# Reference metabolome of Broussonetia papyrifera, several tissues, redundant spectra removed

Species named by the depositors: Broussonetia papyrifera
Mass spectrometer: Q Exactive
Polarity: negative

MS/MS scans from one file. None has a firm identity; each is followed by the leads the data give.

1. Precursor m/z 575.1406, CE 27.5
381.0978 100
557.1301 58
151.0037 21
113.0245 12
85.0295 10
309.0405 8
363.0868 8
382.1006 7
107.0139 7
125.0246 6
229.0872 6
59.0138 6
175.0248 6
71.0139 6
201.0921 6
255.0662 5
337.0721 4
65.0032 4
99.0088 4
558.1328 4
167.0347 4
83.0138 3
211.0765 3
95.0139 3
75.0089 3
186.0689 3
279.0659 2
C27H27O14-; most likely C27H28O14 as [M-H]-. No structure assigned.

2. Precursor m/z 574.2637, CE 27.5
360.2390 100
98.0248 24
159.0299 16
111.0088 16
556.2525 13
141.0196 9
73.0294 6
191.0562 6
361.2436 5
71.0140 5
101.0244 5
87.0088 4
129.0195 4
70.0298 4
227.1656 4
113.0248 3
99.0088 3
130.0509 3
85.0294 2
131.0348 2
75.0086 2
Low-mass fragments fit 141.0196 C6H5O4-, 111.0088 C5H3O3-, 98.0248 C4H4NO2-, 73.0294 C3H5O2-.

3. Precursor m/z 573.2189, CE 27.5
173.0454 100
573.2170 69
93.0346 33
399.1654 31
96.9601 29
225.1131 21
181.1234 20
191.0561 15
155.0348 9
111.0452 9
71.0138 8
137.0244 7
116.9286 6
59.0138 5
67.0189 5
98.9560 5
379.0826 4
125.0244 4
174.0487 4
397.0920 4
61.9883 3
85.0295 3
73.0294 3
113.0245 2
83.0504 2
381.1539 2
Low-mass fragments fit 137.0244 C7H5O3-, 111.0452 C6H7O2-, 93.0346 C6H5O-, 71.0138 C3H3O2-, 59.0138 C2H3O2-.

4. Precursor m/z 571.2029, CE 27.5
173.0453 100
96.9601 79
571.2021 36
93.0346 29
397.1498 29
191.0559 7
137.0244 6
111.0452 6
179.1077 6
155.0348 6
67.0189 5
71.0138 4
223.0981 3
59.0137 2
Low-mass fragments fit 137.0244 C7H5O3-, 111.0452 C6H7O2-, 93.0346 C6H5O-, 67.0189 C4H3O-.

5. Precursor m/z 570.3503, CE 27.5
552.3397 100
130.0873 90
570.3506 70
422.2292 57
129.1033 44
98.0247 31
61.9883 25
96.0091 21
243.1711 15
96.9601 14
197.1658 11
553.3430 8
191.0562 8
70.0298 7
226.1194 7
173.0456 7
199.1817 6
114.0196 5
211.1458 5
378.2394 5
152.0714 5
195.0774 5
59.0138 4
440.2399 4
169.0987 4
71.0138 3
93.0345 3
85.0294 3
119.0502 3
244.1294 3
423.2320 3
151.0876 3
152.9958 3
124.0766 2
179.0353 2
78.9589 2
Ion formula C27H48N5O8-; adduct and structure open. Likely class: Carboxylic acids and derivatives. Confidence 1.00.
Peak formulas, by exact mass: 59.0138 C2H3O2-; 70.0298 C3H4NO-; 96.0091 C4H2NO2-; 98.0247 C4H4NO2-; 114.0196 C4H4NO3-; 129.1033 C6H13N2O-; 130.0873 C6H12NO2-; 152.0714 C8H10NO2-; 173.0456 C7H9O5-; 191.0562 C7H11O6-; 195.0774 C9H11N2O3-; 197.1658 C11H21N2O-; 199.1817 C11H23N2O-; 211.1458 C11H19N2O2-; 570.3506 precursor

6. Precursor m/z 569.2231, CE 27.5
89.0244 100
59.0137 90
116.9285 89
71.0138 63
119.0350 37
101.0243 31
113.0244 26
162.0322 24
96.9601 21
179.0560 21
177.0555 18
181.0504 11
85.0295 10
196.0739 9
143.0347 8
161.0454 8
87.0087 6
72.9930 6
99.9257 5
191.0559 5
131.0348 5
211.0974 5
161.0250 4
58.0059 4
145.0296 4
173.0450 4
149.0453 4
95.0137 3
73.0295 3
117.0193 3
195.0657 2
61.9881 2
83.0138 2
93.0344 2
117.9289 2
C27H37O13-; most likely C27H38O13 as [M-H]-. No structure assigned. Confidence 0.77.
Peak formulas, by exact mass: 59.0137 C2H3O2-; 71.0138 C3H3O2-; 72.9930 C2HO3-; 85.0295 C4H5O2-; 87.0087 C3H3O3-; 89.0244 C3H5O3-; 101.0243 C4H5O3-; 113.0244 C5H5O3-; 119.0350 C4H7O4-; 131.0348 C5H7O4-; 143.0347 C6H7O4-; 161.0250 C9H5O3-; 161.0454 C6H9O5-; 162.0322 C9H6O3-•; 177.0555 C10H9O3-; 179.0560 C6H11O6-; 181.0504 C9H9O4-; 191.0559 C7H11O6-; 211.0974 C11H15O4-

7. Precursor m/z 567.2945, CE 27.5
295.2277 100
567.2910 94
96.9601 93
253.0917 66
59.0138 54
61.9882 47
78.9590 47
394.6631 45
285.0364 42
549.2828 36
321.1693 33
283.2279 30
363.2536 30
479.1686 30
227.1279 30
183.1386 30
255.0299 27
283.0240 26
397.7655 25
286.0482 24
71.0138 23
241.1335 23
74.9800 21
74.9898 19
Low-mass fragments fit 71.0138 C3H3O2-, 59.0138 C2H3O2-.

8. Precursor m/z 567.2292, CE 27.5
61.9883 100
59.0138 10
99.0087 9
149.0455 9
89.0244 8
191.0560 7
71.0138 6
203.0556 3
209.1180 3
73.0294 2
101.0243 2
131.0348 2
Low-mass fragments fit 99.0087 C4H3O3-, 89.0244 C3H5O3-, 71.0138 C3H3O2-, 59.0138 C2H3O2-.

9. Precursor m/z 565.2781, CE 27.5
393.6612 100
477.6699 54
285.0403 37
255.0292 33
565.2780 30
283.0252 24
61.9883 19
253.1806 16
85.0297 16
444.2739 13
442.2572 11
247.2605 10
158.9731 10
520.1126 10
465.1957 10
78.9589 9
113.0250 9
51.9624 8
Low-mass fragments fit 113.0250 C5H5O3-, 85.0297 C4H5O2-.

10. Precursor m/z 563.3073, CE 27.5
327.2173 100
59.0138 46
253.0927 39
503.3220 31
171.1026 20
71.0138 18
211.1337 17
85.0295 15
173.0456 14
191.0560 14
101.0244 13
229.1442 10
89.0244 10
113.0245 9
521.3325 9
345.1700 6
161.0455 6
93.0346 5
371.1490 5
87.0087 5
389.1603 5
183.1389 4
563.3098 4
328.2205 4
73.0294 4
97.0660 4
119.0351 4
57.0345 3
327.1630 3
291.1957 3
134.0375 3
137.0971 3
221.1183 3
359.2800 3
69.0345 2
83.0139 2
Ion formula C27H47O12-; adduct and structure open.

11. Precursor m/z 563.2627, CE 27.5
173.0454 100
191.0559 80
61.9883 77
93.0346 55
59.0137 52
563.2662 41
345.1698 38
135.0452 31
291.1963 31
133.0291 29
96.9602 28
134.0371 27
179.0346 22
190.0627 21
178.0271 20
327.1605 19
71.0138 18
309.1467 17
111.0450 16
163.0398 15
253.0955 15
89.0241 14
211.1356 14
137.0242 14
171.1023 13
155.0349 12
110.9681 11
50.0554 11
Low-mass fragments fit 111.0450 C6H7O2-, 93.0346 C6H5O-, 71.0138 C3H3O2-, 59.0137 C2H3O2-.

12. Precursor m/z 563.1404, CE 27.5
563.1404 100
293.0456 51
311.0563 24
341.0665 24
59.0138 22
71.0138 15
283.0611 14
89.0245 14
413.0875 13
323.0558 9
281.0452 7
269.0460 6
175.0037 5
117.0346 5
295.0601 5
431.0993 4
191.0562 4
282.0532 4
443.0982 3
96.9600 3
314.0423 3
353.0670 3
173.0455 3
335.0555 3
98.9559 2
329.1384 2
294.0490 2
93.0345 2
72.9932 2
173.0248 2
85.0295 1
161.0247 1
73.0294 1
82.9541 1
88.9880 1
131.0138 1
Tentatively O=c1cc(-c2ccc(O)cc2)oc2c(C3OC(CO)C(O)C(O)C3OC3OCC(O)C(O)C3O)c(O)cc(O)c12 or a related isomer (C26H28O14, [M-H]-). Likely class: Flavonoids. Confidence 0.52.
Candidates for C26H28O14 [M-H]-, with the chance of each: O=c1cc(-c2ccc(O)cc2)oc2c(C3OC(CO)C(O)C(O)C3OC3OCC(O)C(O)C3O)c(O)cc(O)c12 (9%); Isovitexin 2''-O-arabinoside, O=c1cc(-c2ccc(O)cc2)oc2cc(O)c(C3OC(CO)C(O)C(O)C3OC3OCC(O)C(O)C3O)c(O)c12 (6%); other (85%)
Peak formulas, by exact mass: 59.0138 C2H3O2-; 71.0138 C3H3O2-; 89.0245 C3H5O3-; 117.0346 C8H5O-; 173.0455 C7H9O5-; 191.0562 C7H11O6-; 269.0460 C15H9O5-; 283.0611 C16H11O5-; 293.0456 C17H9O5-; 311.0563 C17H11O6-; 353.0670 C19H13O7-; 431.0993 C21H19O10-; 563.1404 precursor

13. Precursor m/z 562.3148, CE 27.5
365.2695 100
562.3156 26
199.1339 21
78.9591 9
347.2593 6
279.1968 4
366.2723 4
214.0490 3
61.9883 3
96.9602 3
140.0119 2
C27H49NO9P-; most likely C27H50NO9P as [M-H]-. No structure assigned.

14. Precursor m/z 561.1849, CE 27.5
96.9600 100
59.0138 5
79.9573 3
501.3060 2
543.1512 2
Tentative formulas, best first: C26H33N4O6S2- (score 0.08, explains 86%).

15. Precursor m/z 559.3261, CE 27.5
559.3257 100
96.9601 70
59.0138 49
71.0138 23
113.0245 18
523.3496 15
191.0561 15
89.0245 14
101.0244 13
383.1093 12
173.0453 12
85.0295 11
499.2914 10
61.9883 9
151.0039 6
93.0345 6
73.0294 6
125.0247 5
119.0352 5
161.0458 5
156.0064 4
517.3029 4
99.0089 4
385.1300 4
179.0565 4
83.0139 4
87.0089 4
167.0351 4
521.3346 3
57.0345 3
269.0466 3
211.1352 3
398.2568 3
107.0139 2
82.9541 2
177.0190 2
Low-mass fragments fit 161.0458 C6H9O5-, 125.0247 C6H5O3-, 119.0352 C4H7O4-, 113.0245 C5H5O3-, 101.0244 C4H5O3-, 99.0089 C4H3O3-, 93.0345 C6H5O-, 89.0245 C3H5O3-, 87.0089 C3H3O3-, 85.0295 C4H5O2-, 83.0139 C4H3O2-, 73.0294 C3H5O2-, 71.0138 C3H3O2-, 59.0138 C2H3O2-.

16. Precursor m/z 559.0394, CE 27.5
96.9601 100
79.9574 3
Reads as inorganic or metal-containing ion. Confidence 0.80.
